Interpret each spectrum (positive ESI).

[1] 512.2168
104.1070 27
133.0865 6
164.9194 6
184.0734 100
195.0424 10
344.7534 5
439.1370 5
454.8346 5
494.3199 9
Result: Small ions: 104.1070 C5H14NO+. Possible markers: 104.1070 (choline). Formula candidates: C30H30N3O5+, score 0.19. Observed at 273 s.

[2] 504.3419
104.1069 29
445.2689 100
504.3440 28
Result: A weak lead: LPC O-16:0, C24H52NO6P, [M+Na]+. Estimated probability 0.63. Observed at 504 s.
Peaks:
504.3440 = C24H52NNaO6P+ precursor
445.2689 = C21H43NaO6P+ loss of C3H9N
104.1069 = C5H14NO+

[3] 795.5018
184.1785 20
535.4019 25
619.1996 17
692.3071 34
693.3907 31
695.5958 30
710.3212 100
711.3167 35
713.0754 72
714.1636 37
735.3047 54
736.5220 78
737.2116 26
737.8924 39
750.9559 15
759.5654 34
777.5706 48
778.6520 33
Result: Ion formula probably C40H76O13P+. Another ion of the same compound would help confirm this. Much of the strong signal is not assigned to this ion. Observed at 836 s.

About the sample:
MS platform: LTQ Velos ETD
Sample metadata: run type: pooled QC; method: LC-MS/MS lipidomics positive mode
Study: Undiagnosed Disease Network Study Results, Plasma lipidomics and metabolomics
